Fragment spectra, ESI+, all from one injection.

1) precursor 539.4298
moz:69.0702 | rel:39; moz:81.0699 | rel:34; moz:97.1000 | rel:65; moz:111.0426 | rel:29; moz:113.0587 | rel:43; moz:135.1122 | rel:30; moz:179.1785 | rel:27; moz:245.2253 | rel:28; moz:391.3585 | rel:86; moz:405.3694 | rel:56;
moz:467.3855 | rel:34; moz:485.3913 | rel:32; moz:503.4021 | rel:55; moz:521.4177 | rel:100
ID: Mass differences fit H2O to 521.4177. Small ions: 135.1122 C5H15N2O2+, 97.1000 C7H13+, 81.0699 C6H9+, 69.0702 C5H9+.

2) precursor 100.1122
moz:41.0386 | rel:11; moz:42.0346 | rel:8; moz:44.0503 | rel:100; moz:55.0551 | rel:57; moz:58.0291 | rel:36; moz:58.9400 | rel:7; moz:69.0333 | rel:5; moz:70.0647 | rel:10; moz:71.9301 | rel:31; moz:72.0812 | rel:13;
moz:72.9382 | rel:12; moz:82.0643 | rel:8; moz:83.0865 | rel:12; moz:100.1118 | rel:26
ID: Best ion formula, uncertain: C6H14N+. This spectrum alone may not be enough to confirm it.

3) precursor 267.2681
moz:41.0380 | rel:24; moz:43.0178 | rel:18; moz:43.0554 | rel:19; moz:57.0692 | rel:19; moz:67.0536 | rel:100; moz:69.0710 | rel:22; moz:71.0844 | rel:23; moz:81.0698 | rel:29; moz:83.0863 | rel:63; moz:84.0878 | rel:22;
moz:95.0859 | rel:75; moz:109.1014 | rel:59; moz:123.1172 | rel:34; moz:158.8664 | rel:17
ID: Best ion formula, uncertain: C18H35O+.
Peak assignments: 123.1172 C9H15+ loss of C9H20O; 109.1014 C8H13+ loss of C10H22O; 95.0859 C7H11+ loss of C11H24O; 83.0863 C6H11+ loss of C12H24O; 81.0698 C6H9+ loss of C12H26O; 71.0844 C5H11+ loss of C13H24O; 67.0536 C5H7+; 57.0692 C4H9+; 43.0178 C2H3O+; 41.0380 C3H5+

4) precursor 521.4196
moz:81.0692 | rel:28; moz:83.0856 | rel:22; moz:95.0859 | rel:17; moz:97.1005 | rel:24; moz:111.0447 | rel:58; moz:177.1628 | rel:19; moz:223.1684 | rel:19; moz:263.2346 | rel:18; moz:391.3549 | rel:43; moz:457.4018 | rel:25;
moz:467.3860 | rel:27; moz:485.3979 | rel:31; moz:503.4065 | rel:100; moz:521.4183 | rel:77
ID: Best ion formula, uncertain: C32H57O5+. This scan alone may not settle the call.
Peak assignments: 521.4183 C32H57O5+ (precursor); 503.4065 C32H55O4+ loss of H2O; 485.3979 C32H53O3+ loss of 2 H2O; 467.3860 C32H51O2+ loss of 3 H2O; 457.4018 C31H53O2+ loss of CH2O2 + H2O; 391.3549 C26H47O2+ loss of C6H10O3; 263.2346 C18H31O+; 223.1684 C14H23O2+; 177.1628 C13H21+; 111.0447 C6H7O2+; 97.1005 C7H13+; 95.0859 C7H11+; 83.0856 C6H11+; 81.0692 C6H9+

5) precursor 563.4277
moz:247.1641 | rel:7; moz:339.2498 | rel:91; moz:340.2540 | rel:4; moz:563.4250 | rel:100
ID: Best ion formula, uncertain: C32H60NaO6+.
Peak assignments: 563.4250 C32H60NaO6+ (precursor); 339.2498 C18H36NaO4+

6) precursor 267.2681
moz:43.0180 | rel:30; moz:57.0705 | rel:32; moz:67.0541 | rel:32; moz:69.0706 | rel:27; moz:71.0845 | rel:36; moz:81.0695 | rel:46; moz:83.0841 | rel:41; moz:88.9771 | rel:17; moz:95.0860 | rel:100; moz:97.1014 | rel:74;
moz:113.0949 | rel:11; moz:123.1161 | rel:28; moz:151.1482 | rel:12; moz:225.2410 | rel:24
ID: A weak lead: FOH 18:2, C18H34O, [M+H]+.
Peak assignments: 151.1482 C11H19+ loss of C7H16O; 123.1161 C9H15+ loss of C9H20O; 113.0949 C7H13O+ loss of C11H22; 97.1014 C7H13+ loss of C11H22O; 95.0860 C7H11+ loss of C11H24O; 81.0695 C6H9+ loss of C12H26O; 71.0845 C5H11+ loss of C13H24O; 69.0706 C5H9+ loss of C13H26O; 67.0541 C5H7+; 57.0705 C4H9+; 43.0180 C2H3O+

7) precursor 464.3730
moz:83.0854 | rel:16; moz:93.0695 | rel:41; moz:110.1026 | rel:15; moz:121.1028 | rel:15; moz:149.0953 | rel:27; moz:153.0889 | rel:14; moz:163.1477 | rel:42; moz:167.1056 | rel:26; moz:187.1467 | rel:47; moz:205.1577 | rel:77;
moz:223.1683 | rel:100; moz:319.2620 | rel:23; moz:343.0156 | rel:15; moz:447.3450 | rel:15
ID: Best ion formula, uncertain: C28H50NO4+. This scan alone may not settle the call.
Peak assignments: 447.3450 C28H47O4+ loss of NH3; 319.2620 C21H35O2+ loss of C7H15NO2; 223.1683 C14H23O2+; 205.1577 C14H21O+; 187.1467 C14H19+; 167.1056 C10H15O2+; 163.1477 C12H19+; 149.0953 C10H13O+; 93.0695 C7H9+; 83.0854 C6H11+

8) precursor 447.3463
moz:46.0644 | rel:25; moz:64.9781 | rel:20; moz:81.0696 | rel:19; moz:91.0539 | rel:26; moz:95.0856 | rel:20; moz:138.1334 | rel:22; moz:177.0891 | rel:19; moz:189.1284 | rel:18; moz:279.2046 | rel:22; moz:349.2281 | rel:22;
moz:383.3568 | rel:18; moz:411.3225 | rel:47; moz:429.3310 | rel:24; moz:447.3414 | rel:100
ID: Mass differences fit 2 H2O to 411.3225. Small ions: 95.0856 C7H11+, 91.0539 C7H7+, 81.0696 C6H9+, 46.0644 C2H8N+.

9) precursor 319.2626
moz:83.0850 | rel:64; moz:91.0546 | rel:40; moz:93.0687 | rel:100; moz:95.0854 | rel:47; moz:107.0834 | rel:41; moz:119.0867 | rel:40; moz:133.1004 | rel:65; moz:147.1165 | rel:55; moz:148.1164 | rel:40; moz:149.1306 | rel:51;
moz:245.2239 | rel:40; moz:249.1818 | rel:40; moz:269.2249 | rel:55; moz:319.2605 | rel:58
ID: Ion formula C21H35O2+; adduct and structure open.

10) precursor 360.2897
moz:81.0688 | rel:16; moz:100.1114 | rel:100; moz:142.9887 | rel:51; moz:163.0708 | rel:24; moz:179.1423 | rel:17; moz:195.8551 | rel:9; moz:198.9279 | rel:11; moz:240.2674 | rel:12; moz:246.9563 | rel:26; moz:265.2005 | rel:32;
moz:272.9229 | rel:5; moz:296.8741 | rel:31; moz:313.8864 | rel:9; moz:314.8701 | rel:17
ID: Best ion formula, uncertain: C23H38NO2+.

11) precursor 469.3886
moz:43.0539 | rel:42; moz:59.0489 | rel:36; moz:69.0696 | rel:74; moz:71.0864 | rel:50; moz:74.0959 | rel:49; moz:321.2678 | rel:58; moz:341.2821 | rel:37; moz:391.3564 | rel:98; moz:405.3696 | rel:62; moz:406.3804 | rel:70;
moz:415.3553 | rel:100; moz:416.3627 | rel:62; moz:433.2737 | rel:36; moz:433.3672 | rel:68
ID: Best ion formula, uncertain: C28H53O5+.
Peak assignments: 433.3672 C28H49O3+ loss of 2 H2O; 416.3627 C28H48O2+•; 415.3553 C28H47O2+ loss of 3 H2O; 405.3696 C27H49O2+ loss of CH2O2 + H2O; 391.3564 C26H47O2+ loss of C2H6O3; 69.0696 C5H9+; 59.0489 C3H7O+; 43.0539 C3H7+

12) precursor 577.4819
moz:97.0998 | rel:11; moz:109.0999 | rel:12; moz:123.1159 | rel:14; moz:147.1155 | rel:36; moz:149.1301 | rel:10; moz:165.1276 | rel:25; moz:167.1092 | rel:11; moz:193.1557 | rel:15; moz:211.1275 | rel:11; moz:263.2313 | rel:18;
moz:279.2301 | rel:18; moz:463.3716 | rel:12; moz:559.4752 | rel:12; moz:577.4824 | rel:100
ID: Best ion formula, uncertain: C36H65O5+.

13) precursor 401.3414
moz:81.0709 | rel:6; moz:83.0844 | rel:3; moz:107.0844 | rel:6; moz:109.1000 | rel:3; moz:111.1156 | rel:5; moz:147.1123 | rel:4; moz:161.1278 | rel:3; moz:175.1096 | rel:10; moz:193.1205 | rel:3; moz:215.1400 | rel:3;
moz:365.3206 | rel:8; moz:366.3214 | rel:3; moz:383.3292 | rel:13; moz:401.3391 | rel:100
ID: Ion formula C27H45O2+; adduct and structure open.

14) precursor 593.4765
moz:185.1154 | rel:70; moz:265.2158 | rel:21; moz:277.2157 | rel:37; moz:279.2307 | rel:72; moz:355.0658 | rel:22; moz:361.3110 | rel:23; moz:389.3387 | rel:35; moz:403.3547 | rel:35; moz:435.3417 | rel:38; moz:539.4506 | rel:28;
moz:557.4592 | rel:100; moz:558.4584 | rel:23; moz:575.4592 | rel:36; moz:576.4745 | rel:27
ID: Best ion formula, uncertain: C36H65O6+.

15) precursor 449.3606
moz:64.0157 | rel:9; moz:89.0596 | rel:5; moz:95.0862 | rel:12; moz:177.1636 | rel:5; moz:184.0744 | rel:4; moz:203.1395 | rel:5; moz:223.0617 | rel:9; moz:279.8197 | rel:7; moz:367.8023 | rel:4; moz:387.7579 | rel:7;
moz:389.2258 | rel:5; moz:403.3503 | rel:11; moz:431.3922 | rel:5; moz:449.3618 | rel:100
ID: Small ions: 95.0862 C7H11+, 89.0596 C4H9O2+.

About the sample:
Organism or sample type: Homo sapiens
Acquired on: 6545 Q-TOF LC/MS
Dataset: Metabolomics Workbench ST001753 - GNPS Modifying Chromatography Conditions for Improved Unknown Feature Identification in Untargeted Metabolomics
Tags: GNPS
